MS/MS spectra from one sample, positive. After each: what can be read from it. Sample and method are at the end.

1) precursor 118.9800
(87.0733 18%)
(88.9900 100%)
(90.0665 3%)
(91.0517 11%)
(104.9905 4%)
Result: Reads as inorganic or metal-containing ion. A better scan would help confirm this. Estimated probability 0.78. Retention time: 13.9 min.

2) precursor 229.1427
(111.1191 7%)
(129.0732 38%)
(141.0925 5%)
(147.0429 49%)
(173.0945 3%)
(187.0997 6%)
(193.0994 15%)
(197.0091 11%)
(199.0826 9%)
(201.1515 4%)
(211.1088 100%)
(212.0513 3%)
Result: Tentative composition C12H21O4+. A better scan would help confirm this. Some main peaks are unassigned, so the spectrum may be mixed. Retention time: 13.9 min.

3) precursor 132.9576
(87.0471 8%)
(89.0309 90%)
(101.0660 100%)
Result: Reads as inorganic or metal-containing ion. A better scan would help confirm this. Estimated probability 0.71. Retention time: 13.8 min.

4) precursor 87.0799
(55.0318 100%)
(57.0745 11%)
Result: Tentative composition C5H11O+. Some main peaks are unassigned, so the spectrum may be mixed. Retention time: 13.8 min.

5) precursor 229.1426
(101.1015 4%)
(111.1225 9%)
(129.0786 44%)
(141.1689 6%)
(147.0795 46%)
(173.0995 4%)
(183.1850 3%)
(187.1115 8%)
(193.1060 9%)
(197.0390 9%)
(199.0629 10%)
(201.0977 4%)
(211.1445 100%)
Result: Tentative composition C12H21O4+. A better scan would help confirm this. Some main peaks are unassigned, so the spectrum may be mixed. Retention time: 13.9 min.

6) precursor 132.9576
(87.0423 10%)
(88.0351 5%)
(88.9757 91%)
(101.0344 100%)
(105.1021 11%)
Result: Reads as inorganic or metal-containing ion. A better scan would help confirm this. Estimated probability 0.66. Retention time: 13.9 min.

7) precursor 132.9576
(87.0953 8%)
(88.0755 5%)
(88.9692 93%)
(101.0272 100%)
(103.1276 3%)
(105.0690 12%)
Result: Reads as inorganic or metal-containing ion. A better scan would help confirm this. Estimated probability 0.76. Retention time: 13.9 min.

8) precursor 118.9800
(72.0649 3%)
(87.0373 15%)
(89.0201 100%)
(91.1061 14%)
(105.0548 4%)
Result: Reads as inorganic or metal-containing ion. A better scan would help confirm this. Estimated probability 0.78. Retention time: 13.9 min.

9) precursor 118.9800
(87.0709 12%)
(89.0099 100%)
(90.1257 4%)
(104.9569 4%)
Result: Reads as inorganic or metal-containing ion. A better scan would help confirm this. Estimated probability 0.78. Retention time: 13.9 min.

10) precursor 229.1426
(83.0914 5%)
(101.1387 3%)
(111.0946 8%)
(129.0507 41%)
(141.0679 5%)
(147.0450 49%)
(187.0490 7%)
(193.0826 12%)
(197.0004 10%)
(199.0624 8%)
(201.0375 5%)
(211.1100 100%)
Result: Tentative composition C12H21O4+. A better scan would help confirm this. Some main peaks are unassigned, so the spectrum may be mixed. Retention time: 13.9 min.

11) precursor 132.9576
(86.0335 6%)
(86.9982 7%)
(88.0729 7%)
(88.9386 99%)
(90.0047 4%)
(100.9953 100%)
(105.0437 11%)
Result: Reads as inorganic or metal-containing ion. A better scan would help confirm this. Estimated probability 0.72. Retention time: 13.9 min.

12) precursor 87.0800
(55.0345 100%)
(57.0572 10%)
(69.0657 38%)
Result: Tentative composition C5H11O+. A better scan would help confirm this. Some main peaks are unassigned, so the spectrum may be mixed. Retention time: 13.9 min.

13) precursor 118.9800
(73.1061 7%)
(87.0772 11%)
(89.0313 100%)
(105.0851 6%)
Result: Reads as inorganic or metal-containing ion. A better scan would help confirm this. Estimated probability 0.78. Retention time: 13.9 min.

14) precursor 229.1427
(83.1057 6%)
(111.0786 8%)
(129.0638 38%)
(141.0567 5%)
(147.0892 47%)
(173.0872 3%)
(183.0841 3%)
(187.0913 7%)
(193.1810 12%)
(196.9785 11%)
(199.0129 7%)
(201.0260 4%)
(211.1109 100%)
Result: Tentative composition C12H21O4+. A better scan would help confirm this. Some main peaks are unassigned, so the spectrum may be mixed. Retention time: 13.9 min.

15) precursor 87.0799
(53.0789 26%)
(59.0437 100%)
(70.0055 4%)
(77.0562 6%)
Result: Tentative composition C5H11O+. Some main peaks are unassigned, so the spectrum may be mixed. Retention time: 13.9 min.

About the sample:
Organism: Homo sapiens
Instrument: LTQ Orbitrap Velos (Thermo Scientific)
Sample metadata: material: maternal plasma
Title: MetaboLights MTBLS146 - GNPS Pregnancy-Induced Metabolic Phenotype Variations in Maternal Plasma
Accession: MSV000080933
